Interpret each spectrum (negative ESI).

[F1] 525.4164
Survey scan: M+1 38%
57.0347 48 C3H5O-
59.0141 54 C2H3O2-
73.0291 39 C3H5O2-
78.9587 40
87.0088 46 C3H3O3-
87.0452 26 C4H7O2-
152.9962 111
277.1232 85
395.3548 41 C25H47O3-
438.2719 37
439.3800 26 C27H51O4-
463.4135 25
507.4057 119 C31H55O5-
525.4166 999 C31H57O6- precursor
-> Best ion formula, uncertain: C31H57O6-. Retention time: 357 s. CE 28.

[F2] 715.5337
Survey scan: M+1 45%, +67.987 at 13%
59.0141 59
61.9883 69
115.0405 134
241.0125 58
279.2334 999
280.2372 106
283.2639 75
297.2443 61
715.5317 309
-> Small ions: 115.0405 C5H7O3-, 59.0141 C2H3O2-. No formula scored well. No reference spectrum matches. Retention time: 357 s. CE 28.

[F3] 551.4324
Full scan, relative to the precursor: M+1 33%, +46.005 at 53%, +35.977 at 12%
57.0348 84 C3H5O-
59.0141 63 C2H3O2-
61.9882 55
73.0290 32 C3H5O2-
87.0089 62 C3H3O3-
97.0663 30 C6H9O-
99.0453 24 C5H7O2-
101.0247 44 C4H5O3-
381.3389 34 C24H45O3-
489.4355 51
492.3479 41
507.4458 93
533.4211 69 C33H57O5-
551.4335 999 C33H59O6- precursor
-> Ion formula C33H59O6-; adduct and structure open. Retention time: 360 s. CE 28.

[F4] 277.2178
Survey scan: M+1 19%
59.0141 32 C2H3O2-
83.0501 6 C5H7O-
233.2271 13 C17H29-
258.9679 6
259.2072 10 C18H27O-
277.2178 999 C18H29O2- precursor
-> Likely formula C18H30O2 ([M-H]-, ion C18H29O2-). Class: Fatty Acyls. Retention time: 361 s. CE 28.

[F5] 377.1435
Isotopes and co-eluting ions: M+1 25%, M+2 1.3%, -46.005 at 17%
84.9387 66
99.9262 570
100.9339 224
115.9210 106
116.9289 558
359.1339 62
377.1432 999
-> Likely iron adduct ion: FeC16H32NO3Cl-. Retention time: 361 s. CE 28.

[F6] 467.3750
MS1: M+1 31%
51.9310 23
57.0348 20 C3H5O-
59.0141 19 C2H3O2-
87.0089 91 C3H3O3-
213.1840 15
269.2491 45 C17H33O2-
270.2522 129
381.3390 61 C24H45O3-
405.3748 81 C27H49O2-
421.3694 81 C27H49O3-
423.3874 25
431.3541 61 C28H47O3-
449.3653 89 C28H49O4-
467.3733 999 C28H51O5- precursor
-> Ion formula C28H51O5-; adduct and structure open. Retention time: 362 s. CE 28.

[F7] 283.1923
57.0348 60 C3H5O-
59.0141 31 C2H3O2-
81.0343 43 C5H5O-
83.0499 57 C5H7O-
87.0091 35 C3H3O3-
97.0662 22 C6H9O-
98.0011 46
99.0453 38 C5H7O2-
215.0987 25
239.1671 41
239.2020 500 C15H27O2-
239.2301 22
265.1805 92 C16H25O3-
283.1924 999 C16H27O4- precursor
-> Likely formula C16H28O4 ([M-H]-, ion C16H27O4-). The spectrum may be mixed. Retention time: 363 s. CE 28.

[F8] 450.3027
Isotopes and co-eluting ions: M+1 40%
58.0301 99 C2H4NO-
91.0556 83 C7H7-
147.0455 200 C9H7O2-
164.0719 826 C9H10NO2-
450.3022 999 C29H40NO3- precursor
-> Tentatively the lipid FA 20:4 amide of phenylalanine (C29H41NO3, [M-H]-). Retention time: 364 s. CE 28.

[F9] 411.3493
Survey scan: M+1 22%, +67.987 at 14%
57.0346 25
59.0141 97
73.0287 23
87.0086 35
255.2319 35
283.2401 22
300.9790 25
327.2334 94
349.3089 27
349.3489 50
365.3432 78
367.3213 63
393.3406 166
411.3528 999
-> Precursor loses CH2O2 to 365.3432. Small ions: 87.0086 C3H3O3-, 59.0141 C2H3O2-, 57.0346 C3H5O-. No formula scored well. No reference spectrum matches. Retention time: 364 s. CE 28.

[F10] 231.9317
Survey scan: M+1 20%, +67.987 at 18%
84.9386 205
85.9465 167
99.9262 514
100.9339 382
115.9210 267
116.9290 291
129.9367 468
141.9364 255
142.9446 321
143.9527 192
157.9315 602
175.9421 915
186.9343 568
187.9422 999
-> Likely inorganic or metal-containing ion. Retention time: 368 s. CE 28.

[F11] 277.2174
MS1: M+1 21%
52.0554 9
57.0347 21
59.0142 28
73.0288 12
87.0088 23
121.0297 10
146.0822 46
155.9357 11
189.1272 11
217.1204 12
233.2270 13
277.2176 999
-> Best ion formula, uncertain: C18H29O2-. Possibly formed in the source. Retention time: 369 s. CE 28.

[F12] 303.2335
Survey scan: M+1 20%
57.0348 14 C3H5O-
59.0141 43 C2H3O2-
71.0130 8 C3H3O2-
73.0287 10 C3H5O2-
83.0500 6 C5H7O-
85.0295 7 C4H5O2-
87.0091 26
97.0661 9 C6H9O-
99.0454 10 C5H7O2-
215.8841 7
259.2435 29 C19H31-
285.2226 9 C20H29O-
301.2188 7
303.2339 999 C20H31O2- precursor
-> Likely formula C20H32O2 ([M-H]-, ion C20H31O2-). Retention time: 369 s. CE 28.

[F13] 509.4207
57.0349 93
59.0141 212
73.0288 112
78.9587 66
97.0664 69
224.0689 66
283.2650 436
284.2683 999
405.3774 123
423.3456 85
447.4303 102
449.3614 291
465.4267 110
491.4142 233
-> Small ions: 97.0664 C6H9O-, 59.0141 C2H3O2-, 57.0349 C3H5O-. No formula scored well. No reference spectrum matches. The spectrum may be mixed. Retention time: 370 s. CE 28.

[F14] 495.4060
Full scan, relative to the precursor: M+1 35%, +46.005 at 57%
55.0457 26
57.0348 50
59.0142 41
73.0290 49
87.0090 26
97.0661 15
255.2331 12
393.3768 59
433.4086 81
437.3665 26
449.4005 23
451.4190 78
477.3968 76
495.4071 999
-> Ion formula C30H55O5-; adduct and structure open. Retention time: 371 s. CE 28.

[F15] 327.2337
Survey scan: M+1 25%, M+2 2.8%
59.0141 131 C2H3O2-
84.9388 37
99.9258 26
100.9336 29
116.9292 102
149.1335 30 C11H17-
177.1644 34 C13H21-
212.9061 122
229.1957 67 C17H25-
255.2119 25 C19H27-
283.2440 454 C21H31-
284.2433 34
300.9825 55
327.2336 999 C22H31O2- precursor
-> Likely the lipid FA 22:6 (C22H32O2, [M-H]-). Retention time: 372 s. CE 28.

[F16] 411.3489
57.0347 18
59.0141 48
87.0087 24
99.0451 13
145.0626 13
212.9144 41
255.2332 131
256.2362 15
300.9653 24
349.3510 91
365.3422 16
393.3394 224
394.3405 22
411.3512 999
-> Precursor loses H2O to 393.3394. Small ions: 145.0626 C5H9N2O3-, 99.0451 C5H7O2-, 87.0087 C3H3O3-, 59.0141 C2H3O2-, 57.0347 C3H5O-. No formula scored well. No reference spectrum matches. The spectrum may be mixed. Retention time: 374 s. CE 28.

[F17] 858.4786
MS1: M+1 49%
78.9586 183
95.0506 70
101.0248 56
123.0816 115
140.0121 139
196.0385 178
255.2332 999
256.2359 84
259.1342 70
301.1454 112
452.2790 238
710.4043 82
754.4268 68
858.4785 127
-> Small ions: 123.0816 C8H11O-, 101.0248 C4H5O3-, 95.0506 C6H7O-. No formula scored well. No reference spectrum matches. Retention time: 376 s. CE 28.

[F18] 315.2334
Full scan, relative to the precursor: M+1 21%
57.0348 53 C3H5O-
59.0141 304 C2H3O2-
73.0288 40 C3H5O2-
83.0499 31 C5H7O-
85.0293 30 C4H5O2-
87.0089 131
97.0663 37 C6H9O-
99.0455 44 C5H7O2-
217.1953 50
255.1233 32
255.1960 33
271.2436 251 C20H31-
300.9695 32
315.2327 999 C21H31O2- precursor
-> Best ion formula, uncertain: C21H31O2-. Retention time: 377 s. CE 28.

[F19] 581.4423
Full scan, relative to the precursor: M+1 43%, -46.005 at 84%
57.0345 90 C3H5O-
59.0141 311 C2H3O2-
73.0286 85
87.0089 131 C3H3O3-
99.0450 35 C5H7O2-
101.0241 104 C4H5O3-
152.9961 37
283.2644 158 C18H35O2-
300.9734 43
381.3341 67
395.3478 52
521.4460 95
563.4423 55
581.4434 999 C34H61O7- precursor
-> Best ion formula, uncertain: C34H61O7-. Retention time: 379 s. CE 28.

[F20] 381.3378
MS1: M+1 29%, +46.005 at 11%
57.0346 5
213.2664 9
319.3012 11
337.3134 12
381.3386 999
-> Ion formula C24H45O3-; adduct and structure open. A better scan would help confirm this. Retention time: 380 s. CE 28.

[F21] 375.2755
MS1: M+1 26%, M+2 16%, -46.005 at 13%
57.0348 482 C3H5O-
59.0141 372 C2H3O2-
73.0287 275 C3H5O2-
85.0294 159 C4H5O2-
87.0088 999 C3H3O3-
97.0296 135 C5H5O2-
97.0660 325 C6H9O-
99.0454 317 C5H7O2-
113.0608 303 C6H9O2-
143.0714 581 C7H11O3-
185.0830 132 C9H13O4-
213.9828 381
300.9554 183
329.1620 883
-> Best ion formula, uncertain: C20H39O6-. Retention time: 380 s. CE 28.

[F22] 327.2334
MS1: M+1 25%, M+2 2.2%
59.0142 130 C2H3O2-
229.1958 76 C17H25-
283.2437 470 C21H31-
284.2474 26
300.9633 31
327.2336 999 C22H31O2- precursor
-> Likely formula C22H32O2 ([M-H]-, ion C22H31O2-). Retention time: 381 s. CE 28.

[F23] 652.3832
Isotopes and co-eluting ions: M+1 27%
59.0142 53 C2H3O2-
95.0505 241 C6H7O-
97.0298 116 C5H5O2-
101.0247 152 C4H5O3-
139.0405 231 C7H7O3-
140.0120 63 C2H7NO4P-
157.0504 60 C7H9O4-
196.0385 86 C5H11NO5P-
283.2649 999 C18H35O2-
284.2689 76
480.3108 214 C23H47NO7P-
592.3629 95 C29H55NO9P-
620.3563 65 C30H55NO10P-
652.3842 760 C31H59NO11P- precursor
-> Tentatively the lipid PC 22:1;O (C30H58NO9P, [M+HCOO]-). A better scan would help confirm this. Retention time: 383 s. CE 28.

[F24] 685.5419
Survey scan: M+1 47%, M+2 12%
285.2596 50 C21H33-
329.2495 999 C22H33O2-
330.2530 83
-> Best ion formula, uncertain: C43H73O6-. A better scan would help confirm this. Retention time: 384 s. CE 28.

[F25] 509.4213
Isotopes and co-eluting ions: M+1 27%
59.0141 33 C2H3O2-
73.0289 24 C3H5O2-
78.9587 23
224.0699 38
225.0732 18
283.2649 188 C18H35O2-
284.2683 401
419.4284 26
447.4224 110 C30H55O2-
463.4179 44 C30H55O3-
465.4347 18
491.4122 153 C31H55O4-
492.4156 17
509.4222 999 C31H57O5- precursor
-> Ion formula C31H57O5-; adduct and structure open. A better scan would help confirm this. Retention time: 386 s. CE 28.

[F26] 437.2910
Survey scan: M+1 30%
255.2333 999 C16H31O2-
256.2364 61
437.2914 49 C25H41O6- precursor
-> Best ion formula, uncertain: C25H41O6-. Retention time: 387 s. CE 28.

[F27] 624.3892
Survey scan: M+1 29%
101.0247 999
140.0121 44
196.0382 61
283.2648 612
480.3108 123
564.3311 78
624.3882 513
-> Candidate ion formulas, none certain: C30H59NO10P- (score 0.87, explains 86%). Assuming C30H59NO10P-: peaks explained: 564.3311 C27H51NO9P-, 480.3108 C23H47NO7P-, 283.2648 C18H35O2-, 196.0382 C5H11NO5P-, 140.0121 C2H7NO4P-, 101.0247 C4H5O3-. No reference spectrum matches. Retention time: 388 s. CE 28.

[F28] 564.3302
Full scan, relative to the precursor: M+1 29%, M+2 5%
101.0247 999 C4H5O3-
196.0384 59 C5H11NO5P-
283.2648 504 C18H35O2-
480.3105 173 C23H47NO7P-
564.3296 292 C27H51NO9P- precursor
-> Tentatively the lipid PE 22:1;O (C27H52NO9P, [M-H]-). Retention time: 389 s. CE 28.

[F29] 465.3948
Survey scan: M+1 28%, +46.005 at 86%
57.0348 46 C3H5O-
59.0141 30 C2H3O2-
78.9584 22
87.0087 20 C3H3O3-
255.2327 27 C16H31O2-
269.2505 23
283.2647 171 C18H35O2-
300.9478 26
403.3988 50
421.4144 92
423.3855 222 C27H51O3-
424.3883 20
447.3873 101
465.3965 999 C29H53O4- precursor
-> Likely formula C29H54O4 ([M-H]-, ion C29H53O4-). A better scan would help confirm this. Retention time: 390 s. CE 28.

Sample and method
Species: Mus musculus
Acquired on: Thermo Q Exactive HF hybrid Orbitrap
Preparation in this study: Liver homogenised in PBS, SPLASH internal standards, Bligh-Dyer extraction, resuspended in methanol:chloroform 9:1; Vanquish UHPLC with Q Exactive HF, data-dependent acquisition, positive and negative ESI.
Material: liver
Medium: standard chow diet
Data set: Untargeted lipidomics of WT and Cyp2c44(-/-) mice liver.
